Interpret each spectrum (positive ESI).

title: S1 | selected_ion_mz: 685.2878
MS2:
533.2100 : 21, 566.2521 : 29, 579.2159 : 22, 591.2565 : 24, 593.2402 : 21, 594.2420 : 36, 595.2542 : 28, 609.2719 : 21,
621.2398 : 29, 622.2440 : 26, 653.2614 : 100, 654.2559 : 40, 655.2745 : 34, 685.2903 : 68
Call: Likely formula C37H40N4O9 ([M+H]+, ion C37H41N4O9+). This scan alone may not settle the call. Confidence 0.71. RT = 3.8 min.
Peak assignments: 533.2100 C36H27N3O2+•; 591.2565 C32H37N3O8+•; 593.2402 C34H33N4O6+; 595.2542 C34H35N4O6+; 609.2719 C35H37N4O6+; 653.2614 C36H37N4O8+; 655.2745 C36H39N4O8+; 685.2903 C37H41N4O9+ (precursor)

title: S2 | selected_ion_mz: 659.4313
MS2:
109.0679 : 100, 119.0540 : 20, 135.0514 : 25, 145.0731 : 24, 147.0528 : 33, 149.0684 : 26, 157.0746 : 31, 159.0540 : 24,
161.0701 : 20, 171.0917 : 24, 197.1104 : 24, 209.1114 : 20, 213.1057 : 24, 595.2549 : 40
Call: Fragments with one fitting formula: 171.0917 C11H11N2+. RT = 3.8 min

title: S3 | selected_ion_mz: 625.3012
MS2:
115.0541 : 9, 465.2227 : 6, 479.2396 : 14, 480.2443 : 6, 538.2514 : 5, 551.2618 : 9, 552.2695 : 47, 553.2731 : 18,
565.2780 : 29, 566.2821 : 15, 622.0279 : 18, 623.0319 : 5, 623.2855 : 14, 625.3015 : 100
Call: Ion formula probably C36H41N4O6+. This scan alone may not settle the call. RT = 3.9 min

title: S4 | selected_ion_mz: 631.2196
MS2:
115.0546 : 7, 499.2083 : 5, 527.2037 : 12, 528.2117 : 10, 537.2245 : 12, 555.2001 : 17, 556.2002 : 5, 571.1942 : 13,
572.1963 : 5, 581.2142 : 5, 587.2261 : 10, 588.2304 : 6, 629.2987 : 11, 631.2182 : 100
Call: Likely formula C36H30N4O7 ([M+H]+, ion C36H31N4O7+). RT = 3.9 min

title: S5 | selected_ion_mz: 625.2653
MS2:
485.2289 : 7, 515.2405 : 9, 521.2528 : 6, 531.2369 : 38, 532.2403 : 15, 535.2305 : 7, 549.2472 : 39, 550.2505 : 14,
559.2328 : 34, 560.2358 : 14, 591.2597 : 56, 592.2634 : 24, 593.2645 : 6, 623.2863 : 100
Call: Ion formula probably C35H37N4O7+. This scan alone may not settle the call. RT = 4.0 min

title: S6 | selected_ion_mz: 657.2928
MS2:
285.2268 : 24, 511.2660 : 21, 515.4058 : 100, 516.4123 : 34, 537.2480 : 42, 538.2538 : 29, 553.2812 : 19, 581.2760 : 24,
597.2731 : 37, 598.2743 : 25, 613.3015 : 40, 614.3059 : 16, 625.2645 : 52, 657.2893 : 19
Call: Mass differences fit CH4O to 625.2645, CO2 to 613.3015. RT = 4.1 min

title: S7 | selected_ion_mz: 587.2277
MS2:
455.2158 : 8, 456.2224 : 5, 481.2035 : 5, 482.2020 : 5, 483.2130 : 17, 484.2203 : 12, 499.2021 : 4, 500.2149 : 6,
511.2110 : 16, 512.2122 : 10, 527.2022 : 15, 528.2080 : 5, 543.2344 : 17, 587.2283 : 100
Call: Not annotated. RT = 4.1 min

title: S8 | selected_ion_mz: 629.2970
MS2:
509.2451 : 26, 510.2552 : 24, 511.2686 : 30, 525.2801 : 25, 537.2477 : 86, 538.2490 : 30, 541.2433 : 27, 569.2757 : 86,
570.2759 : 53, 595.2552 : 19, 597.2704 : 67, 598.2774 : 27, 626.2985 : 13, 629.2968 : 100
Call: Mass differences fit CH4O to 597.2704, C2H4O2 to 569.2757. RT = 4.1 min

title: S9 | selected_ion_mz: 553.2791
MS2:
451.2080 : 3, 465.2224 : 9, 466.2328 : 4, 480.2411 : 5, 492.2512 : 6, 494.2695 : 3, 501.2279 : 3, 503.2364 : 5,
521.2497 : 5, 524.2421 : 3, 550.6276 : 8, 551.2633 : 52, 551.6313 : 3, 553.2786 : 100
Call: Ion formula probably C30H42NaO8+. This scan alone may not settle the call. RT = 4.2 min

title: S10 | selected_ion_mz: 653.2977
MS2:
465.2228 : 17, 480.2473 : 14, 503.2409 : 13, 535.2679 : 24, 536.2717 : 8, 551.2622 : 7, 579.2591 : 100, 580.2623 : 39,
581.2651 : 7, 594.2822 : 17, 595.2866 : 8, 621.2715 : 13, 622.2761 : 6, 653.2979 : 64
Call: Likely formula C37H40N4O7 ([M+H]+, ion C37H41N4O7+). Confidence 0.78. RT = 4.3 min.
Peak assignments: 465.2228 C35H29O+; 503.2409 C29H33N3O5+•; 579.2591 C34H35N4O5+; 594.2822 C35H38N4O5+•; 621.2715 C36H37N4O6+; 653.2979 C37H41N4O7+ (precursor)
Ranked candidates for C37H40N4O7 [M+H]+: C=Cc1c2[nH]c(c1C)C=C1N=C(C(=C(O)C(=O)OC)C3=NC(=CC4=NC(=C2)C(C)=C4CC)C(C)=C3C(=O)OC)C(CCC(=O)OC)C1C: 0.13; something else: 0.87

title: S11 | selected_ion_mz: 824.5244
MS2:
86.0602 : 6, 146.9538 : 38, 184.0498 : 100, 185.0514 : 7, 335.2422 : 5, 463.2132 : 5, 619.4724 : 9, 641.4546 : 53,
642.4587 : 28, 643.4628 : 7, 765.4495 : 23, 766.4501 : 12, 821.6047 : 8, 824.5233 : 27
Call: Mass differences fit C3H9N to 765.4495. Fragments with one fitting formula: 86.0602 C4H8NO+. RT = 4.5 min

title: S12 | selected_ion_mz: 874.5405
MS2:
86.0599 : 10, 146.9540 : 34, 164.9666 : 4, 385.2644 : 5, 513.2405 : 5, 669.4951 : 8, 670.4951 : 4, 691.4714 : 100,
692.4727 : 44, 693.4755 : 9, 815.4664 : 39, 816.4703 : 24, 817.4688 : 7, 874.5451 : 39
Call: Mass differences fit C3H9N to 815.4664. Fragments with one fitting formula: 86.0599 C4H8NO+. RT = 4.6 min

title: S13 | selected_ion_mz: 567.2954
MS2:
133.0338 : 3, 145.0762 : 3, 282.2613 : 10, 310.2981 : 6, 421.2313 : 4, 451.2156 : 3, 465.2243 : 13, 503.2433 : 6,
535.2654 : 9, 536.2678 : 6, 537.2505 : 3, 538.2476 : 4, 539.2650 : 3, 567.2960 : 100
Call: Ion formula probably C31H44NaO8+. This scan alone may not settle the call. RT = 4.6 min

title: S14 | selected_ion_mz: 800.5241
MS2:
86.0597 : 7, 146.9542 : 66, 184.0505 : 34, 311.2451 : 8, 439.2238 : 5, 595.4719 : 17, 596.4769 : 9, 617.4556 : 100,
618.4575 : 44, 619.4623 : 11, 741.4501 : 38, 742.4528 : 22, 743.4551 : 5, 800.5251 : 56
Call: Mass differences fit C3H9N to 741.4501. Fragments with one fitting formula: 86.0597 C4H8NO+. RT = 4.9 min

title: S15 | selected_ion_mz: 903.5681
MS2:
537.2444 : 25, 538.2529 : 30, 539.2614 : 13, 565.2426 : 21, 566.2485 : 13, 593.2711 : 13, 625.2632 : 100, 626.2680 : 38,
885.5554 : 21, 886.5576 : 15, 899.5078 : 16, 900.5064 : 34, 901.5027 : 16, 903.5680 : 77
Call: Ion formula probably C55H75N4O7+. This scan alone may not settle the call. RT = 5.1 min

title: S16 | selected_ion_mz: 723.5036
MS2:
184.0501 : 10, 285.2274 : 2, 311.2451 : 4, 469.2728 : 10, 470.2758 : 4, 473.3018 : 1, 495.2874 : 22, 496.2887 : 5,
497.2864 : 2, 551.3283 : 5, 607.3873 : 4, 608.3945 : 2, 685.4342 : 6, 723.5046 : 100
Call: Ion formula probably C39H72NaO10+. This scan alone may not settle the call. RT = 5.1 min

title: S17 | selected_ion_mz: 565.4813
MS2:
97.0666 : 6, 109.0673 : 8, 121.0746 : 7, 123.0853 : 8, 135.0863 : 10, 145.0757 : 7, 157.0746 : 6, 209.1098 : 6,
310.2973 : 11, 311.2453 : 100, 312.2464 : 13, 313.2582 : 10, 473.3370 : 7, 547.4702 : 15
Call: Mass differences fit H2O to 547.4702. Fragments with one fitting formula: 145.0757 C9H9N2+. RT = 5.2 min

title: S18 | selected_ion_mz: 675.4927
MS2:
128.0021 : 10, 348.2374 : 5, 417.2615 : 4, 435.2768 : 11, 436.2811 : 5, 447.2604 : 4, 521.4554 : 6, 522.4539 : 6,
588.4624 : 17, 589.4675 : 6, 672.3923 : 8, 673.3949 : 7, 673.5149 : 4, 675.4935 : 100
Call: [M+Na]+ of C37H68N2O7; a weak lead is CC(C)CCCCCCCC=CCCC(=O)OC(CCCCCCCCCCCC(C)C)CC(=O)NCC(=O)NC(CO)C(=O)O or something close to it. Likely class: Carboxylic acids and derivatives. This scan alone may not settle the call. Confidence 0.51. RT = 5.2 min.
Peak assignments: 348.2374 C17H34NO6+; 417.2615 C23H38NaO5+; 447.2604 C23H38NNaO6+•; 522.4539 C35H58N2O+•; 588.4624 C36H62NO5+; 675.4935 C37H68N2NaO7+ (precursor)
Ranked candidates for C37H68N2O7 [M+Na]+: CC(C)CCCCCCCC=CCCC(=O)OC(CCCCCCCCCCCC(C)C)CC(=O)NCC(=O)NC(CO)C(=O)O: 0.34; CCCCCC=CCCCCCCCC(=O)OC(CCCCCCCC)CCCCCCCC(=O)NCC(=O)NC(CO)C(=O)O: 0.11; something else: 0.55

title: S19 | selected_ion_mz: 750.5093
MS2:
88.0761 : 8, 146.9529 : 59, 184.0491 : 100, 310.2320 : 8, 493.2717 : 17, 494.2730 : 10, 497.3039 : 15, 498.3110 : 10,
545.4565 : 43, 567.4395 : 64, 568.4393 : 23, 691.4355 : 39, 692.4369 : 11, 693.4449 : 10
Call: Mass differences fit C3H9N to 691.4355. Fragments with one fitting formula: 88.0761 C4H10NO+. RT = 5.3 min

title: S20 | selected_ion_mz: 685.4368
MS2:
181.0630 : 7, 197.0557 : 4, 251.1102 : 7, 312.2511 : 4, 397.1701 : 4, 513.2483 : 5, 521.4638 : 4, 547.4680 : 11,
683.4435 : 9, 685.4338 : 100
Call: Ion formula C42H63NaO4P+; adduct and structure open. Another ion of the same compound would help confirm this. RT = 6.1 min

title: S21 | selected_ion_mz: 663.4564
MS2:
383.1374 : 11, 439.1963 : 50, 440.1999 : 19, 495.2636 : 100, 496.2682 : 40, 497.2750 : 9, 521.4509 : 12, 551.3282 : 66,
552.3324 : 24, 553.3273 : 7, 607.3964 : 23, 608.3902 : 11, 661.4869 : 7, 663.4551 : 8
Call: Ion formula probably C42H64O4P+. This scan alone may not settle the call. RT = 6.2 min

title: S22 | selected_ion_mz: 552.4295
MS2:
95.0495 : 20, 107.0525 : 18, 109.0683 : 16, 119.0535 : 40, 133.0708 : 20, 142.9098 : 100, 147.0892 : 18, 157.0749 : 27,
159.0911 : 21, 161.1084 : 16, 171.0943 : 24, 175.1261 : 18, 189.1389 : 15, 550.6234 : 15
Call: Fragments with one fitting formula: 95.0495 C6H7O+. RT = 6.5 min

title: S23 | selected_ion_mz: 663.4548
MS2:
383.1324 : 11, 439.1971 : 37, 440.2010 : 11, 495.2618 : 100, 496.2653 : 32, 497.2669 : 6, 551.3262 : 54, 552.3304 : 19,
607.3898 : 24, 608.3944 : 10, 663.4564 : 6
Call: Ion formula C42H64O4P+; adduct and structure open. This scan alone may not settle the call. RT = 6.6 min

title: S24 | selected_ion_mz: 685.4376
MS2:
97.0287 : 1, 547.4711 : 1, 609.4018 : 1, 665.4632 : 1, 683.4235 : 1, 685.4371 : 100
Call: Ion formula probably C37H67O7P2+. RT = 6.7 min

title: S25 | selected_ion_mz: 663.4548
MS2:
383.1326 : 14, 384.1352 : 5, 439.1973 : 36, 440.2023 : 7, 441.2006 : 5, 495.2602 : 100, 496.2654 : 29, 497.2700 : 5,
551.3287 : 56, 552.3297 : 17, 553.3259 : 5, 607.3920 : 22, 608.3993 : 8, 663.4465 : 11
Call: Ion formula C42H64O4P+; adduct and structure open. This scan alone may not settle the call. Much of the strong signal is not assigned to this ion. RT = 7.2 min

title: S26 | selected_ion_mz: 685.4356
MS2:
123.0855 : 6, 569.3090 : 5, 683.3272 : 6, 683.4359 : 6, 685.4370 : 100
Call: Ion formula C42H63NaO4P+; adduct and structure open. Another ion of the same compound would help confirm this. RT = 7.6 min

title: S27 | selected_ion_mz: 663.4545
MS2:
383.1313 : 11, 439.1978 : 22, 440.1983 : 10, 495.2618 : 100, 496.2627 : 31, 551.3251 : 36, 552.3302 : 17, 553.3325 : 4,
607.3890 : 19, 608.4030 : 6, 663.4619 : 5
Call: Ion formula C42H64O4P+; adduct and structure open. This scan alone may not settle the call. RT = 7.9 min

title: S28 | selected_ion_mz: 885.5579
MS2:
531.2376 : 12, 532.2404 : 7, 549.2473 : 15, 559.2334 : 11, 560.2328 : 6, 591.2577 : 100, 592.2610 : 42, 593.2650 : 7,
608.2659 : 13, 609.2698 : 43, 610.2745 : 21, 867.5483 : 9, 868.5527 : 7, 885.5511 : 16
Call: Ion formula probably C55H73N4O6+. The call may need more than this one scan. RT = 8.2 min

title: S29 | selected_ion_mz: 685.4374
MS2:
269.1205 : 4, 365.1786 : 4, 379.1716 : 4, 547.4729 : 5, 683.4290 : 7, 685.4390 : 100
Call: Ion formula C42H63NaO4P+; adduct and structure open. Another ion of the same compound would help confirm this. RT = 8.2 min

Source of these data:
Species: Pseudo-nitzschia multistriata
Acquired on: impact HD
This injection: material: cells (endometabolome)
Study: Pseudo-nitzschia multistriata
Keywords: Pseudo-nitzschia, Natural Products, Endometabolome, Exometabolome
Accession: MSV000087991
